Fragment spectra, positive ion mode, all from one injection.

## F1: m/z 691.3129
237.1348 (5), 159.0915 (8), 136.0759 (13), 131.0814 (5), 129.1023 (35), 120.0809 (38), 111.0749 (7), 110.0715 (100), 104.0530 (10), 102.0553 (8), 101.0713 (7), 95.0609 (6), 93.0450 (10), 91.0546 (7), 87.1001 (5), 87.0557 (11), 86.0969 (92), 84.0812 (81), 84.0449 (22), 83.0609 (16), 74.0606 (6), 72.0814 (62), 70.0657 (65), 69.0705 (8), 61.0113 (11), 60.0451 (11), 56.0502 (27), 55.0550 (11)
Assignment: Low-mass fragments fit 159.0915 C10H11N2+, 131.0814 C5H11N2O2+, 120.0809 C8H10N+, 110.0715 C5H8N3+, 102.0553 C4H8NO2+, 101.0713 C4H9N2O+, 95.0609 C5H7N2+, 93.0450 C5H5N2+, 91.0546 C7H7+, 87.0557 C3H7N2O+, 86.0969 C5H12N+, 84.0812 C5H10N+, 84.0449 C4H6NO+, 83.0609 C4H7N2+, 74.0606 C3H8NO+, 72.0814 C4H10N+, 70.0657 C4H8N+, 69.0705 C5H9+, 60.0451 C2H6NO+, 56.0502 C3H6N+, 55.0550 C4H7+. Often a marker: 120.0809 (phenylalanine immonium), 110.0715 (histidine immonium), 86.0969 (leucine or isoleucine immonium); isomers are possible. No formula scored well. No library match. Eluted at 148 s.

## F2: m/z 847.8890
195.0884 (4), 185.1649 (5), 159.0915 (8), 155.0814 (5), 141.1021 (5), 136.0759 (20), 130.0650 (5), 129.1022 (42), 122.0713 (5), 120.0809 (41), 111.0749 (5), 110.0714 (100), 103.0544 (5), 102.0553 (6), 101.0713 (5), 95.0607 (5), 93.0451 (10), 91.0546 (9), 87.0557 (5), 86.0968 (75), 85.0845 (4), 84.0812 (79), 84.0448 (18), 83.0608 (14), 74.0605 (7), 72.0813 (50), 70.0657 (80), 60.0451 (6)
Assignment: Low-mass fragments fit 159.0915 C10H11N2+, 120.0809 C8H10N+, 110.0714 C5H8N3+, 103.0544 C8H7+, 102.0553 C4H8NO2+, 93.0451 C5H5N2+, 91.0546 C7H7+, 87.0557 C3H7N2O+, 86.0968 C5H12N+, 84.0812 C5H10N+, 84.0448 C4H6NO+, 83.0608 C4H7N2+, 74.0605 C3H8NO+, 72.0813 C4H10N+, 70.0657 C4H8N+, 60.0451 C2H6NO+. Often a marker: 120.0809 (phenylalanine immonium), 110.0714 (histidine immonium), 86.0968 (leucine or isoleucine immonium); isomers are possible. No formula scored well. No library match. Eluted at 148 s.

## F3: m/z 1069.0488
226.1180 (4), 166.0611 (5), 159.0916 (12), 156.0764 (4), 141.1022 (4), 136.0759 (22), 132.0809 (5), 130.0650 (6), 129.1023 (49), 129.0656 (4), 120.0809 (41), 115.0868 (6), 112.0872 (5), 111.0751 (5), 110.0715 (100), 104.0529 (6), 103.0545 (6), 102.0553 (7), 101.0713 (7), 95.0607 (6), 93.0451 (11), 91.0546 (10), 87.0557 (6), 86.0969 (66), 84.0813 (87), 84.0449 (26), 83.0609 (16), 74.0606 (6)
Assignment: Low-mass fragments fit 159.0916 C10H11N2+, 130.0650 C9H8N+, 120.0809 C8H10N+, 115.0868 C5H11N2O+, 112.0872 C5H10N3+, 110.0715 C5H8N3+, 103.0545 C8H7+, 102.0553 C4H8NO2+, 101.0713 C4H9N2O+, 95.0607 C5H7N2+, 93.0451 C5H5N2+, 91.0546 C7H7+, 87.0557 C3H7N2O+, 86.0969 C5H12N+, 84.0813 C5H10N+, 84.0449 C4H6NO+, 83.0609 C4H7N2+, 74.0606 C3H8NO+. Often a marker: 120.0809 (phenylalanine immonium), 110.0715 (histidine immonium), 86.0969 (leucine or isoleucine immonium); isomers are possible. No formula scored well. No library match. Eluted at 149 s.

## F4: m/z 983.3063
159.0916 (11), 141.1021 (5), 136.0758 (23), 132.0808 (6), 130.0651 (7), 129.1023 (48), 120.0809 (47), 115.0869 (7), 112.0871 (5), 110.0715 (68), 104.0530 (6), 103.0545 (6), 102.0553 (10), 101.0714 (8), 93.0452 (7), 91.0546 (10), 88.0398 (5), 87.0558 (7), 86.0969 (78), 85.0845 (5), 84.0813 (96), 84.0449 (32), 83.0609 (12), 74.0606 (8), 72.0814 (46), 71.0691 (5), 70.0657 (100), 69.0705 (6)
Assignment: Low-mass fragments fit 159.0916 C10H11N2+, 132.0808 C9H10N+, 130.0651 C9H8N+, 120.0809 C8H10N+, 115.0869 C5H11N2O+, 112.0871 C5H10N3+, 110.0715 C5H8N3+, 103.0545 C8H7+, 102.0553 C4H8NO2+, 101.0714 C4H9N2O+, 93.0452 C5H5N2+, 91.0546 C7H7+, 87.0558 C3H7N2O+, 86.0969 C5H12N+, 84.0813 C5H10N+, 84.0449 C4H6NO+, 83.0609 C4H7N2+, 74.0606 C3H8NO+, 72.0814 C4H10N+, 70.0657 C4H8N+, 69.0705 C5H9+. Often a marker: 120.0809 (phenylalanine immonium), 110.0715 (histidine immonium), 86.0969 (leucine or isoleucine immonium); isomers are possible. No formula scored well. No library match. Eluted at 150 s.

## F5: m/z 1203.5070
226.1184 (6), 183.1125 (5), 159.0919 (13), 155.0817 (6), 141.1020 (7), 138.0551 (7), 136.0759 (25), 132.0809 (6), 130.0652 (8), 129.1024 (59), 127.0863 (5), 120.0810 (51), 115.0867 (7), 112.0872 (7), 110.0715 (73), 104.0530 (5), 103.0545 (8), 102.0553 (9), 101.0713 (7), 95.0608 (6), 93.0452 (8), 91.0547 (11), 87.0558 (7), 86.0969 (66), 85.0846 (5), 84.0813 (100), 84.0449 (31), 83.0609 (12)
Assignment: Low-mass fragments fit 159.0919 C10H11N2+, 132.0809 C9H10N+, 130.0652 C9H8N+, 120.0810 C8H10N+, 115.0867 C5H11N2O+, 112.0872 C5H10N3+, 110.0715 C5H8N3+, 103.0545 C8H7+, 102.0553 C4H8NO2+, 101.0713 C4H9N2O+, 95.0608 C5H7N2+, 93.0452 C5H5N2+, 91.0547 C7H7+, 87.0558 C3H7N2O+, 86.0969 C5H12N+, 84.0813 C5H10N+, 84.0449 C4H6NO+, 83.0609 C4H7N2+. Often a marker: 120.0810 (phenylalanine immonium), 110.0715 (histidine immonium), 86.0969 (leucine or isoleucine immonium); isomers are possible. No formula scored well. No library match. Eluted at 151 s.

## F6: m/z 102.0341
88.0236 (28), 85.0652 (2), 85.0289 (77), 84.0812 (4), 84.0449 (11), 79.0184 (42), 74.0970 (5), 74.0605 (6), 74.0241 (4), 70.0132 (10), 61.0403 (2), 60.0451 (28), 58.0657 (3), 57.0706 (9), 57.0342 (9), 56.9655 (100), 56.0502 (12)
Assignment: No formula scored well. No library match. Eluted at 152 s.

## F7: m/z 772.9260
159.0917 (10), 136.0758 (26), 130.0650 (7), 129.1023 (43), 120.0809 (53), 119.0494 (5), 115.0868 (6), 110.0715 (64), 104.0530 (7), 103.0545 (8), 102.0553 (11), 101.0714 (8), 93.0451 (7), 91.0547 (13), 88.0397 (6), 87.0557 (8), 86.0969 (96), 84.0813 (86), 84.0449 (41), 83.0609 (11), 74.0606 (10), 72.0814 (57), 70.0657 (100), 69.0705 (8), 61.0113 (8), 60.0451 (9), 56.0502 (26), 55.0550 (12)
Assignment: Low-mass fragments fit 159.0917 C10H11N2+, 130.0650 C9H8N+, 120.0809 C8H10N+, 115.0868 C5H11N2O+, 110.0715 C5H8N3+, 103.0545 C8H7+, 102.0553 C4H8NO2+, 101.0714 C4H9N2O+, 93.0451 C5H5N2+, 91.0547 C7H7+, 88.0397 C3H6NO2+, 87.0557 C3H7N2O+, 86.0969 C5H12N+, 84.0813 C5H10N+, 84.0449 C4H6NO+, 83.0609 C4H7N2+, 74.0606 C3H8NO+, 72.0814 C4H10N+, 70.0657 C4H8N+, 69.0705 C5H9+, 60.0451 C2H6NO+, 56.0502 C3H6N+, 55.0550 C4H7+. Often a marker: 120.0809 (phenylalanine immonium), 110.0715 (histidine immonium), 86.0969 (leucine or isoleucine immonium); isomers are possible. No formula scored well. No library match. Eluted at 152 s.

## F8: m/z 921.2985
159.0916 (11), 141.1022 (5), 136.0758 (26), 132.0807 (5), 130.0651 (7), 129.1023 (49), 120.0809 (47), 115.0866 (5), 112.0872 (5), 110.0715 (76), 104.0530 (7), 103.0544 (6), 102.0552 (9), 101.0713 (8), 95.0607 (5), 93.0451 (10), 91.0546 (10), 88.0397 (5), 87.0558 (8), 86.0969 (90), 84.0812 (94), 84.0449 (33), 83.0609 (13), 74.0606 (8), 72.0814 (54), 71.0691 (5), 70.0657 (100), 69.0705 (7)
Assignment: Low-mass fragments fit 159.0916 C10H11N2+, 132.0807 C9H10N+, 130.0651 C9H8N+, 120.0809 C8H10N+, 115.0866 C5H11N2O+, 110.0715 C5H8N3+, 103.0544 C8H7+, 102.0552 C4H8NO2+, 101.0713 C4H9N2O+, 95.0607 C5H7N2+, 93.0451 C5H5N2+, 91.0546 C7H7+, 88.0397 C3H6NO2+, 87.0558 C3H7N2O+, 86.0969 C5H12N+, 84.0812 C5H10N+, 84.0449 C4H6NO+, 83.0609 C4H7N2+, 74.0606 C3H8NO+, 72.0814 C4H10N+, 70.0657 C4H8N+, 69.0705 C5H9+. Often a marker: 120.0809 (phenylalanine immonium), 110.0715 (histidine immonium), 84.0812 (lysine or pipecolate immonium); isomers are possible. No formula scored well. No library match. Eluted at 153 s.

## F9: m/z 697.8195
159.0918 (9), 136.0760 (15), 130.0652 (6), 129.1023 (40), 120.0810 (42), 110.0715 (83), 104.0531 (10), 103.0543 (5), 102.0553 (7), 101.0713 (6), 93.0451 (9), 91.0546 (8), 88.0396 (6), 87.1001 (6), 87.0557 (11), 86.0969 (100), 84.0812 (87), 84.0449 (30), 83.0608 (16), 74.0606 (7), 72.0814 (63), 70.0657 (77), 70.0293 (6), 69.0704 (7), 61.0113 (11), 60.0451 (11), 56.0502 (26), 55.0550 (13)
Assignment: Low-mass fragments fit 159.0918 C10H11N2+, 130.0652 C9H8N+, 120.0810 C8H10N+, 110.0715 C5H8N3+, 103.0543 C8H7+, 102.0553 C4H8NO2+, 101.0713 C4H9N2O+, 93.0451 C5H5N2+, 91.0546 C7H7+, 88.0396 C3H6NO2+, 87.0557 C3H7N2O+, 86.0969 C5H12N+, 84.0812 C5H10N+, 84.0449 C4H6NO+, 83.0608 C4H7N2+, 74.0606 C3H8NO+, 72.0814 C4H10N+, 70.0657 C4H8N+, 70.0293 C3H4NO+, 69.0704 C5H9+, 60.0451 C2H6NO+, 56.0502 C3H6N+, 55.0550 C4H7+. Often a marker: 120.0810 (phenylalanine immonium), 110.0715 (histidine immonium), 84.0812 (lysine or pipecolate immonium); isomers are possible. No formula scored well. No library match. Eluted at 156 s.

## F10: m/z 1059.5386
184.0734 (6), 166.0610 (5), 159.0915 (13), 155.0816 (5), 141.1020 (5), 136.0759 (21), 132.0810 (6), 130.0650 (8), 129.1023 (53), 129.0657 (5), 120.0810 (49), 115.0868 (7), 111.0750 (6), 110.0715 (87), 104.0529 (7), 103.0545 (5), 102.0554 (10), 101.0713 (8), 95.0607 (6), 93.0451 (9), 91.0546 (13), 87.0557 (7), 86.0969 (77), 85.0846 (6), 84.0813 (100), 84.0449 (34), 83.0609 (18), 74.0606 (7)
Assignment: Low-mass fragments fit 159.0915 C10H11N2+, 132.0810 C9H10N+, 130.0650 C9H8N+, 120.0810 C8H10N+, 115.0868 C5H11N2O+, 110.0715 C5H8N3+, 103.0545 C8H7+, 102.0554 C4H8NO2+, 101.0713 C4H9N2O+, 95.0607 C5H7N2+, 93.0451 C5H5N2+, 91.0546 C7H7+, 87.0557 C3H7N2O+, 86.0969 C5H12N+, 84.0813 C5H10N+, 84.0449 C4H6NO+, 83.0609 C4H7N2+, 74.0606 C3H8NO+. Often a marker: 120.0810 (phenylalanine immonium), 110.0715 (histidine immonium), 84.0813 (lysine or pipecolate immonium); isomers are possible. No formula scored well. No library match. Eluted at 158 s.

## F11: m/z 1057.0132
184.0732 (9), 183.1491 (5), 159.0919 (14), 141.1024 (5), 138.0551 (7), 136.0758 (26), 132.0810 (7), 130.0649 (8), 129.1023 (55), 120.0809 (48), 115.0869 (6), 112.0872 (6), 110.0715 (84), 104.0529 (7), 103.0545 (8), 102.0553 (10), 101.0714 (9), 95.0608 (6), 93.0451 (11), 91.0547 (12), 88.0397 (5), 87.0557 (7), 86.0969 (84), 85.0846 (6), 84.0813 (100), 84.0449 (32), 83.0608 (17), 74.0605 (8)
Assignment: Low-mass fragments fit 159.0919 C10H11N2+, 132.0810 C9H10N+, 130.0649 C9H8N+, 120.0809 C8H10N+, 115.0869 C5H11N2O+, 112.0872 C5H10N3+, 110.0715 C5H8N3+, 103.0545 C8H7+, 102.0553 C4H8NO2+, 101.0714 C4H9N2O+, 95.0608 C5H7N2+, 93.0451 C5H5N2+, 91.0547 C7H7+, 88.0397 C3H6NO2+, 87.0557 C3H7N2O+, 86.0969 C5H12N+, 84.0813 C5H10N+, 84.0449 C4H6NO+, 83.0608 C4H7N2+, 74.0605 C3H8NO+. Often a marker: 120.0809 (phenylalanine immonium), 110.0715 (histidine immonium), 84.0813 (lysine or pipecolate immonium); isomers are possible. No formula scored well. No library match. Eluted at 158 s.

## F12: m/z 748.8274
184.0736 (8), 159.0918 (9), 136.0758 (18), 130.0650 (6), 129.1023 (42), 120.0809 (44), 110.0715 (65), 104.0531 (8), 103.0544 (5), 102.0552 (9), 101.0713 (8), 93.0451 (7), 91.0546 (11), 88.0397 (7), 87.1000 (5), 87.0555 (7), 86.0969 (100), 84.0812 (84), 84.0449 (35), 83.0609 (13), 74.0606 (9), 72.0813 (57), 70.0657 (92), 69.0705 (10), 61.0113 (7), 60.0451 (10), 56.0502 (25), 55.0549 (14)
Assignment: Low-mass fragments fit 159.0918 C10H11N2+, 130.0650 C9H8N+, 120.0809 C8H10N+, 110.0715 C5H8N3+, 103.0544 C8H7+, 102.0552 C4H8NO2+, 101.0713 C4H9N2O+, 93.0451 C5H5N2+, 91.0546 C7H7+, 88.0397 C3H6NO2+, 87.0555 C3H7N2O+, 86.0969 C5H12N+, 84.0812 C5H10N+, 84.0449 C4H6NO+, 83.0609 C4H7N2+, 74.0606 C3H8NO+, 72.0813 C4H10N+, 70.0657 C4H8N+, 69.0705 C5H9+, 60.0451 C2H6NO+, 56.0502 C3H6N+, 55.0549 C4H7+. Often a marker: 120.0809 (phenylalanine immonium), 110.0715 (histidine immonium), 84.0812 (lysine or pipecolate immonium); isomers are possible. Ranked ion formulas (unconfirmed): C51H106NO+, score 0.38. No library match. Eluted at 159 s.

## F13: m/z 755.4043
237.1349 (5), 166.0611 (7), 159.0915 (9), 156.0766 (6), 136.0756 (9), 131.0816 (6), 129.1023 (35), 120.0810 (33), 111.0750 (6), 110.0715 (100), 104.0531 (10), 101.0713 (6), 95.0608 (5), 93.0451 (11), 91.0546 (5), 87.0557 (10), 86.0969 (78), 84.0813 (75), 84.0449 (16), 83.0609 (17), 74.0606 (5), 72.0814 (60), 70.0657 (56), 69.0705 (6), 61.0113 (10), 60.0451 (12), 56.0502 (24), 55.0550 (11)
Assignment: Low-mass fragments fit 159.0915 C10H11N2+, 156.0766 C6H10N3O2+, 131.0816 C5H11N2O2+, 120.0810 C8H10N+, 110.0715 C5H8N3+, 101.0713 C4H9N2O+, 95.0608 C5H7N2+, 93.0451 C5H5N2+, 87.0557 C3H7N2O+, 86.0969 C5H12N+, 84.0813 C5H10N+, 84.0449 C4H6NO+, 83.0609 C4H7N2+, 72.0814 C4H10N+, 70.0657 C4H8N+, 69.0705 C5H9+, 60.0451 C2H6NO+, 56.0502 C3H6N+, 55.0550 C4H7+. Often a marker: 120.0810 (phenylalanine immonium), 110.0715 (histidine immonium), 86.0969 (leucine or isoleucine immonium); isomers are possible. No formula scored well. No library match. Eluted at 161 s.

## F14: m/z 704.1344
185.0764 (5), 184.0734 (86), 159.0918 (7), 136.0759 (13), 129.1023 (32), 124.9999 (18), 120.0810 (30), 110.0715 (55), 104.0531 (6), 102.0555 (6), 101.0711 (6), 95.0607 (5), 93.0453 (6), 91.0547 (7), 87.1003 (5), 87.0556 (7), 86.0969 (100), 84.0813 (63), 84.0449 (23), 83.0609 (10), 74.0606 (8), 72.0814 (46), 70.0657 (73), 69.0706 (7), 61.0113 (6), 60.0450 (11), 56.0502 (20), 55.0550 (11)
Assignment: Low-mass fragments fit 159.0918 C10H11N2+, 120.0810 C8H10N+, 110.0715 C5H8N3+, 102.0555 C4H8NO2+, 101.0711 C4H9N2O+, 95.0607 C5H7N2+, 93.0453 C5H5N2+, 91.0547 C7H7+, 87.0556 C3H7N2O+, 86.0969 C5H12N+, 84.0813 C5H10N+, 84.0449 C4H6NO+, 83.0609 C4H7N2+, 74.0606 C3H8NO+, 72.0814 C4H10N+, 70.0657 C4H8N+, 69.0706 C5H9+, 60.0450 C2H6NO+, 56.0502 C3H6N+, 55.0550 C4H7+. Often a marker: 120.0810 (phenylalanine immonium), 110.0715 (histidine immonium), 84.0813 (lysine or pipecolate immonium); isomers are possible. No formula scored well. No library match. Eluted at 162 s.

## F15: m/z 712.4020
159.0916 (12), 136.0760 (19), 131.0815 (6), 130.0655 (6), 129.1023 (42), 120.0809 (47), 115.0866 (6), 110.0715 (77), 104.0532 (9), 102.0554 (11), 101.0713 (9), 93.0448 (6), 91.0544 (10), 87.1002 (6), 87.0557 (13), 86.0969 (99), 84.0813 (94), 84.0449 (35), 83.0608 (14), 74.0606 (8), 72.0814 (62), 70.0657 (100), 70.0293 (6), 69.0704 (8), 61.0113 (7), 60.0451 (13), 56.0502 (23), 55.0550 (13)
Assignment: Low-mass fragments fit 159.0916 C10H11N2+, 131.0815 C5H11N2O2+, 130.0655 C9H8N+, 120.0809 C8H10N+, 115.0866 C5H11N2O+, 110.0715 C5H8N3+, 102.0554 C4H8NO2+, 101.0713 C4H9N2O+, 93.0448 C5H5N2+, 91.0544 C7H7+, 87.0557 C3H7N2O+, 86.0969 C5H12N+, 84.0813 C5H10N+, 84.0449 C4H6NO+, 83.0608 C4H7N2+, 74.0606 C3H8NO+, 72.0814 C4H10N+, 70.0657 C4H8N+, 70.0293 C3H4NO+, 69.0704 C5H9+, 60.0451 C2H6NO+, 56.0502 C3H6N+, 55.0550 C4H7+. Often a marker: 120.0809 (phenylalanine immonium), 110.0715 (histidine immonium), 84.0813 (lysine or pipecolate immonium); isomers are possible. No formula scored well. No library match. Eluted at 162 s.

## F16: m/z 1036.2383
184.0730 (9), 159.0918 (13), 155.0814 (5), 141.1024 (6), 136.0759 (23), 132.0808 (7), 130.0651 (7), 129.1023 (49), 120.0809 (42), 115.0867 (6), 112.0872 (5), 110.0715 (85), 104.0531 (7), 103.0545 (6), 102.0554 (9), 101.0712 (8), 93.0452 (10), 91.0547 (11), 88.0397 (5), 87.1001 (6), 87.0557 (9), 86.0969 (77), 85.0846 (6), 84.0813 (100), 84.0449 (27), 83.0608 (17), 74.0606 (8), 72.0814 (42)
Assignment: Low-mass fragments fit 159.0918 C10H11N2+, 132.0808 C9H10N+, 130.0651 C9H8N+, 120.0809 C8H10N+, 115.0867 C5H11N2O+, 112.0872 C5H10N3+, 110.0715 C5H8N3+, 103.0545 C8H7+, 102.0554 C4H8NO2+, 101.0712 C4H9N2O+, 93.0452 C5H5N2+, 91.0547 C7H7+, 88.0397 C3H6NO2+, 87.0557 C3H7N2O+, 86.0969 C5H12N+, 84.0813 C5H10N+, 84.0449 C4H6NO+, 83.0608 C4H7N2+, 74.0606 C3H8NO+, 72.0814 C4H10N+. Often a marker: 120.0809 (phenylalanine immonium), 110.0715 (histidine immonium), 84.0813 (lysine or pipecolate immonium); isomers are possible. No formula scored well. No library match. Eluted at 163 s.

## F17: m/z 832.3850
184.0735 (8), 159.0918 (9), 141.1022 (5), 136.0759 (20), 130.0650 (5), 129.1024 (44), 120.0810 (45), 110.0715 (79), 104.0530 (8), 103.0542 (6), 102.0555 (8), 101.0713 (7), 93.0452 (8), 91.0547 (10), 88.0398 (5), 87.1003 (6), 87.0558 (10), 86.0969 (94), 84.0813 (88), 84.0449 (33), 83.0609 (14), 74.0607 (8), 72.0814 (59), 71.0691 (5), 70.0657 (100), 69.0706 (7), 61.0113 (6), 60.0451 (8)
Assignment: Low-mass fragments fit 159.0918 C10H11N2+, 130.0650 C9H8N+, 120.0810 C8H10N+, 110.0715 C5H8N3+, 103.0542 C8H7+, 102.0555 C4H8NO2+, 101.0713 C4H9N2O+, 93.0452 C5H5N2+, 91.0547 C7H7+, 88.0398 C3H6NO2+, 87.0558 C3H7N2O+, 86.0969 C5H12N+, 84.0813 C5H10N+, 84.0449 C4H6NO+, 83.0609 C4H7N2+, 74.0607 C3H8NO+, 72.0814 C4H10N+, 70.0657 C4H8N+, 69.0706 C5H9+, 60.0451 C2H6NO+. Often a marker: 120.0810 (phenylalanine immonium), 110.0715 (histidine immonium), 84.0813 (lysine or pipecolate immonium); isomers are possible. No formula scored well. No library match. Eluted at 165 s.

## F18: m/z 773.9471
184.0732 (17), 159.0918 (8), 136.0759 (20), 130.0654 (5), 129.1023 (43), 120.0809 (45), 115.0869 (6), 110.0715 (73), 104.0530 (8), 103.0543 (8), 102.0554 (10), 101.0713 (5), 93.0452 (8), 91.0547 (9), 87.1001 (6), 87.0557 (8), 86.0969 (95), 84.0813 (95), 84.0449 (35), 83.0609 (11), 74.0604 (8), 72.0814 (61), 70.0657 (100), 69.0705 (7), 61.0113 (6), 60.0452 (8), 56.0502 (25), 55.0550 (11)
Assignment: Low-mass fragments fit 159.0918 C10H11N2+, 130.0654 C9H8N+, 120.0809 C8H10N+, 115.0869 C5H11N2O+, 110.0715 C5H8N3+, 103.0543 C8H7+, 102.0554 C4H8NO2+, 101.0713 C4H9N2O+, 93.0452 C5H5N2+, 91.0547 C7H7+, 87.0557 C3H7N2O+, 86.0969 C5H12N+, 84.0813 C5H10N+, 84.0449 C4H6NO+, 83.0609 C4H7N2+, 74.0604 C3H8NO+, 72.0814 C4H10N+, 70.0657 C4H8N+, 69.0705 C5H9+, 60.0452 C2H6NO+, 56.0502 C3H6N+, 55.0550 C4H7+. Often a marker: 120.0809 (phenylalanine immonium), 110.0715 (histidine immonium), 84.0813 (lysine or pipecolate immonium); isomers are possible. No formula scored well. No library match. Eluted at 165 s.

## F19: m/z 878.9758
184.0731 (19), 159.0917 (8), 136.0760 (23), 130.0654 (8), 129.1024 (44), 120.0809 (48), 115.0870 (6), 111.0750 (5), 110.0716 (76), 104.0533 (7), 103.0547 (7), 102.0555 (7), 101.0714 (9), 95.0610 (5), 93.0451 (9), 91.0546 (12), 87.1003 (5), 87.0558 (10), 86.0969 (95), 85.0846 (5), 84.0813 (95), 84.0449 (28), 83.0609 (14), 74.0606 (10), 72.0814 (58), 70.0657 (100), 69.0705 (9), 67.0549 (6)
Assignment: Low-mass fragments fit 159.0917 C10H11N2+, 136.0760 C8H10NO+, 130.0654 C9H8N+, 120.0809 C8H10N+, 115.0870 C5H11N2O+, 110.0716 C5H8N3+, 103.0547 C8H7+, 102.0555 C4H8NO2+, 101.0714 C4H9N2O+, 95.0610 C5H7N2+, 93.0451 C5H5N2+, 91.0546 C7H7+, 87.0558 C3H7N2O+, 86.0969 C5H12N+, 84.0813 C5H10N+, 84.0449 C4H6NO+, 83.0609 C4H7N2+, 74.0606 C3H8NO+, 72.0814 C4H10N+, 70.0657 C4H8N+, 69.0705 C5H9+, 67.0549 C5H7+. Often a marker: 136.0760 (tyrosine immonium), 120.0809 (phenylalanine immonium), 110.0716 (histidine immonium); isomers are possible. No formula scored well. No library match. Eluted at 173 s.

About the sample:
MS platform: Q Exactive Plus
Run type: blank
Method: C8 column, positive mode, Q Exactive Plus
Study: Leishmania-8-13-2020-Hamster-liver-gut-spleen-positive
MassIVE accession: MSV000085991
